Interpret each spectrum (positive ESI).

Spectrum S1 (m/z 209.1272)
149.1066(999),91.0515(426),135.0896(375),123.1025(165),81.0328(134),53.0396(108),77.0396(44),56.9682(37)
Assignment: Ion formula probably C11H17N2O2+. It comes off at 13.5 min.
Peak formulas, by exact mass: m/z 53.0396 C4H5+; m/z 77.0396 C6H5+; m/z 81.0328 C5H5O+; m/z 91.0515 C2H7N2O2+; m/z 149.1066 C9H13N2+

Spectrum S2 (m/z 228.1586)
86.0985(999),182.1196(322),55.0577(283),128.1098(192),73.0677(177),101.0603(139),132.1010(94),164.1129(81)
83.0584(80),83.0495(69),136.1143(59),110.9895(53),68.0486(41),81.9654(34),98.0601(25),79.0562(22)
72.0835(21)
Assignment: Ion formula probably C12H22NO3+. This spectrum alone may not be enough to confirm it. Some main peaks are unassigned, so the spectrum may be mixed. It comes off at 13.4 min.

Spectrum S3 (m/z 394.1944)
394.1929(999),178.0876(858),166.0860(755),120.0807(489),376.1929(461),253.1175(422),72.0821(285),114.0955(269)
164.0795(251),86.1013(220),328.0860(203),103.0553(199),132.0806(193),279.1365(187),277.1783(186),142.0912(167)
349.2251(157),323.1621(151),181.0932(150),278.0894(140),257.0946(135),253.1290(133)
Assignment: By mass alone: 132.0806 C9H10N+, 120.0807 C8H10N+, 103.0553 C8H7+. It comes off at 13.4 min.

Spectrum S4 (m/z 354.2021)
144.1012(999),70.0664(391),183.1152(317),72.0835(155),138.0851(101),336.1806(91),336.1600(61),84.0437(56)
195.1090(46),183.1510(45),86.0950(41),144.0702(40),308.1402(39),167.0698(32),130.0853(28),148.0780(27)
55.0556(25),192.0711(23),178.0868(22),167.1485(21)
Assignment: C17H28N3O5+; most likely C17H27N3O5 as [M+H]+. No structure assigned. It comes off at 13.5 min.
Peak formulas, by exact mass: m/z 70.0664 C4H8N+; m/z 84.0437 C4H6NO+; m/z 144.1012 C7H14NO2+
Candidates for C17H27N3O5 [M+H]+, with the chance of each: CCOC(=O)C1CCCN1C(=O)C(NC(=O)C1CCC(=O)N1)C(C)C (in silico) 0.14; none of these 0.86

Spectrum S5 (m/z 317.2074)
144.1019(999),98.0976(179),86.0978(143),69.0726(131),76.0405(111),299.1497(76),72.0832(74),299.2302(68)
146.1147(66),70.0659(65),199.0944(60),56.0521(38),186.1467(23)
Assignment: By mass alone: 98.0976 C6H12N+, 76.0405 C2H6NO2+, 70.0659 C4H8N+. It comes off at 13.5 min.

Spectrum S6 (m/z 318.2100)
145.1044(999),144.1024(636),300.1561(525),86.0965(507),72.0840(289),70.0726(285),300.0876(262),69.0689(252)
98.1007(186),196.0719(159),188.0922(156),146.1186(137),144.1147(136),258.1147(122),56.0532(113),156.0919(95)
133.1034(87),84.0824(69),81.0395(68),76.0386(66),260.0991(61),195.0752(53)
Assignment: By mass alone: 146.1186 C7H16NO2+, 86.0965 C5H12N+, 76.0386 C2H6NO2+, 69.0689 C5H9+. It comes off at 13.6 min.

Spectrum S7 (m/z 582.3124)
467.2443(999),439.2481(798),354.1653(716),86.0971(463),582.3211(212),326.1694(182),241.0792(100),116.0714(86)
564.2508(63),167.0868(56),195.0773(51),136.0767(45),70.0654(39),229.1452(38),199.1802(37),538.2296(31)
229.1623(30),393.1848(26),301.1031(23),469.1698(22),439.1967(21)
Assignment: C27H44N5O9+; most likely C27H43N5O9 as [M+H]+. No structure assigned. Likely class: Polypeptides. It comes off at 13.5 min.
Peak formulas, by exact mass: m/z 86.0971 C5H12N+; m/z 116.0714 C5H10NO2+; m/z 136.0767 C8H10NO+; m/z 167.0868 C13H11+; m/z 195.0773 C9H11N2O3+; m/z 354.1653 C16H24N3O6+

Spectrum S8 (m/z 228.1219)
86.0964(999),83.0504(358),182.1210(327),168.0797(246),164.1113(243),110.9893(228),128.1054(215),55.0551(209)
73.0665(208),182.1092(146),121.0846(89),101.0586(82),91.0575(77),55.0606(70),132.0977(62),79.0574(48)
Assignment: Ion formula probably C11H18NO4+. It comes off at 13.4 min.

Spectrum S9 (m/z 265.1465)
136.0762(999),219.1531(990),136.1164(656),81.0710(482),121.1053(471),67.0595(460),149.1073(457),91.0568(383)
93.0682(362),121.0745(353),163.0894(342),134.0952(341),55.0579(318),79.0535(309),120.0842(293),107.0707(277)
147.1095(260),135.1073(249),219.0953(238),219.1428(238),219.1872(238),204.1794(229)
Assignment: Losses from the precursor: CH2O2 to 219.1428. By mass alone: 149.1073 C9H13N2+, 107.0707 C4H11O3+, 81.0710 C6H9+. It comes off at 13.4 min.

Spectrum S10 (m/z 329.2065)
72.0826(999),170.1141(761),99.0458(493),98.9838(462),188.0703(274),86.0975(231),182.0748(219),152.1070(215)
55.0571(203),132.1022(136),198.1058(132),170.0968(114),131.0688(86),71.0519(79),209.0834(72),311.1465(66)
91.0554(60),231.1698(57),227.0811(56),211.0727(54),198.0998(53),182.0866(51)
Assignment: By mass alone: 170.0968 C12H12N+, 91.0554 C7H7+, 86.0975 C5H12N+. It comes off at 13.5 min.

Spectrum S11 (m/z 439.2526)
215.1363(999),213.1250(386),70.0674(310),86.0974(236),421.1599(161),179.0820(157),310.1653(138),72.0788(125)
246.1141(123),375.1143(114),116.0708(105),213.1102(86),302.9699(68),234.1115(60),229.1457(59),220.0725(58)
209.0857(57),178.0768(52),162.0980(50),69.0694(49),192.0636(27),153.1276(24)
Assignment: By mass alone: 116.0708 C5H10NO2+, 86.0974 C5H12N+. It comes off at 13.5 min.

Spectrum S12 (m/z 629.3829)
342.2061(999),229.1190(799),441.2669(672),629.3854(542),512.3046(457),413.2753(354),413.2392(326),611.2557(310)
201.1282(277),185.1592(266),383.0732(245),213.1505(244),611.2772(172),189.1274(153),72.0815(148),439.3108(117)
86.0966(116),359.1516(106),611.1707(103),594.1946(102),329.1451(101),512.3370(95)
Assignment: By mass alone: 86.0966 C5H12N+, 72.0815 C4H10N+. It comes off at 13.4 min.

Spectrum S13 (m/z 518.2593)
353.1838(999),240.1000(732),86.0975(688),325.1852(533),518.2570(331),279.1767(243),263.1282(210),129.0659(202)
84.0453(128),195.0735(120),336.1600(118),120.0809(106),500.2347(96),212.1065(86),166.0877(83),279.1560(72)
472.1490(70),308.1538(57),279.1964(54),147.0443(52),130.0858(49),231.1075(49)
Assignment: By mass alone: 120.0809 C8H10N+, 86.0975 C5H12N+, 84.0453 C4H6NO+. It comes off at 13.5 min.

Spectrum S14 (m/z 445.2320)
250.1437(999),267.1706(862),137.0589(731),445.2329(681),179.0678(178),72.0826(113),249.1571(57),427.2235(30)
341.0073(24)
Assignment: [M+H]+ of C24H32N2O6; best candidate, uncertain: JBIR-94, COc1cc(CCC(=O)NCCCCNC(=O)CCc2ccc(O)c(OC)c2)ccc1O. It comes off at 13.5 min.
Peak formulas, by exact mass: m/z 137.0589 C8H9O2+; m/z 179.0678 C5H11N2O5+; m/z 250.1437 C14H20NO3+; m/z 267.1706 C14H23N2O3+; m/z 445.2329 C24H33N2O6+ precursor
Candidates for C24H32N2O6 [M+H]+, with the chance of each: JBIR-94, COc1cc(CCC(=O)NCCCCNC(=O)CCc2ccc(O)c(OC)c2)ccc1O 0.69; none of these 0.31

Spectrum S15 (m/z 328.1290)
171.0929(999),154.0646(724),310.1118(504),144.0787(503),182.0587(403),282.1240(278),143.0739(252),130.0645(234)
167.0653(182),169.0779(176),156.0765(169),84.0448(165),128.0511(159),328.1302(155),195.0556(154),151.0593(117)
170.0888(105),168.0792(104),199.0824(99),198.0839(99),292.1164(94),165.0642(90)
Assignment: Ion formula probably C17H18N3O4+. It comes off at 13.5 min.
Peak formulas, by exact mass: m/z 84.0448 C4H6NO+; m/z 130.0645 C9H8N+; m/z 154.0646 C11H8N+; m/z 156.0765 C6H10N3O2+; m/z 171.0929 C11H11N2+; m/z 182.0587 C12H8NO+; m/z 195.0556 C12H7N2O+; m/z 282.1240 C16H16N3O2+; m/z 328.1302 C17H18N3O4+ precursor

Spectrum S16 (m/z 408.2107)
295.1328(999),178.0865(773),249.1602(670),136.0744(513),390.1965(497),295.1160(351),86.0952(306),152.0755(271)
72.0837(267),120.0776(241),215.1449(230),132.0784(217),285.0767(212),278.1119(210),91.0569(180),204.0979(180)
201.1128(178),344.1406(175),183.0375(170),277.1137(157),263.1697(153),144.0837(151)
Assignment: Tentative formulas, best first: C16H36NNaO7P+ (score 0.71, explains 72%). Top candidate: [M+Na]+ of C16H36NO7P. Under C16H36NNaO7P+: fragments: 295.1328 C12H24O6P+, 278.1119 C9H22NNaO5P+, 249.1602 C12H26O3P+, 215.1449 C15H19O+, 201.1128 C10H17O4+, 178.0865 C10H12NO2+. It comes off at 13.5 min.

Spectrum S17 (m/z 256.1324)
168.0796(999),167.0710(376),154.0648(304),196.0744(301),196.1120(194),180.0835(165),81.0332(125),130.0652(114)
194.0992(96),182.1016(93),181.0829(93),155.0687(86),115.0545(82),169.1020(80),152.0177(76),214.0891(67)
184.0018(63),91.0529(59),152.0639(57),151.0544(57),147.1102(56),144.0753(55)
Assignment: C16H18NO2+; most likely C16H17NO2 as [M+H]+. No structure assigned. It comes off at 13.5 min.
Peak formulas, by exact mass: m/z 81.0332 C5H5O+; m/z 115.0545 C9H7+; m/z 130.0652 C9H8N+; m/z 151.0544 C12H7+; m/z 154.0648 C11H8N+; m/z 168.0796 C12H10N+; m/z 169.1020 C13H13+; m/z 196.0744 C13H10NO+; m/z 196.1120 C14H14N+

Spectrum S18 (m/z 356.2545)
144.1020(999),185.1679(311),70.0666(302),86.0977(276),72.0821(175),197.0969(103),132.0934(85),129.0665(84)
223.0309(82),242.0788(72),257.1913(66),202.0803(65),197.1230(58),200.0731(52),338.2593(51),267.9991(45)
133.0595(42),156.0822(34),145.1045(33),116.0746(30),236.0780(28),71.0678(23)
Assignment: C18H34N3O4+; most likely C18H33N3O4 as [M+H]+. No structure assigned. A better scan would help confirm this. It comes off at 13.6 min.
Peak formulas, by exact mass: m/z 86.0977 C5H12N+; m/z 129.0665 C5H9N2O2+; m/z 144.1020 C7H14NO2+

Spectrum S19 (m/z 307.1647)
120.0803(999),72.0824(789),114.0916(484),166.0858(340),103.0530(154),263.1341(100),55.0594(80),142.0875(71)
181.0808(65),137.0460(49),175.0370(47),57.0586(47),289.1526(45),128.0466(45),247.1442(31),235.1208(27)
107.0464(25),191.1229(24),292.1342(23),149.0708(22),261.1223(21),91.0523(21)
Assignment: Tentatively Acetyl-valyl-phenylalanine, CC(=O)NC(C(=O)NC(Cc1ccccc1)C(=O)O)C(C)C or a related isomer (C16H22N2O4, [M+H]+). Likely class: Carboxylic acids and derivatives. It comes off at 13.4 min.
Peak formulas, by exact mass: m/z 103.0530 C8H7+; m/z 114.0916 C6H12NO+; m/z 120.0803 C8H10N+; m/z 142.0875 C7H12NO2+; m/z 166.0858 C9H12NO2+; m/z 289.1526 C16H21N2O3+
Candidates for C16H22N2O4 [M+H]+, with the chance of each: Acetyl-valyl-phenylalanine, CC(=O)NC(C(=O)NC(Cc1ccccc1)C(=O)O)C(C)C 0.50; none of these 0.50

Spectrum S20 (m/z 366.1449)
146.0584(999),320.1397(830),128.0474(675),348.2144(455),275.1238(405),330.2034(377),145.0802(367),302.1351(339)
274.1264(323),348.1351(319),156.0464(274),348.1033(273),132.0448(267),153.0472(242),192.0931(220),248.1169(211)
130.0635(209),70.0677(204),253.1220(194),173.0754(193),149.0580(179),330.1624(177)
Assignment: Losses from the precursor: H2O to 348.1351, CH2O2 to 320.1397. It comes off at 13.5 min.

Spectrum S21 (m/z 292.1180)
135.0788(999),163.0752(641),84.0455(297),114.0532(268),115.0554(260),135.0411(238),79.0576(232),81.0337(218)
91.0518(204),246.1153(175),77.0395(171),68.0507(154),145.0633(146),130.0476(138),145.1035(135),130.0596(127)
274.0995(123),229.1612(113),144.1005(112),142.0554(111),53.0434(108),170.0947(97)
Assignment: C15H18NO5+; most likely C15H17NO5 as [M+H]+. No structure assigned. It comes off at 13.4 min.

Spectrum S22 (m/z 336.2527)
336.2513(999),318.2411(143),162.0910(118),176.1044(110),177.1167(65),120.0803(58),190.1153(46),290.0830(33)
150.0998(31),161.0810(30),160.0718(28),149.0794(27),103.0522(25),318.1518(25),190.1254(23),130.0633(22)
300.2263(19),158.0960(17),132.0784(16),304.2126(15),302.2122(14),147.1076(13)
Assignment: The ion is C20H34NO3+. It comes off at 13.6 min.

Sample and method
Source given for the study: vinegar
Instrument: Agilent 5977B,  TripleTOF5600
Material: commercial vinegar
Data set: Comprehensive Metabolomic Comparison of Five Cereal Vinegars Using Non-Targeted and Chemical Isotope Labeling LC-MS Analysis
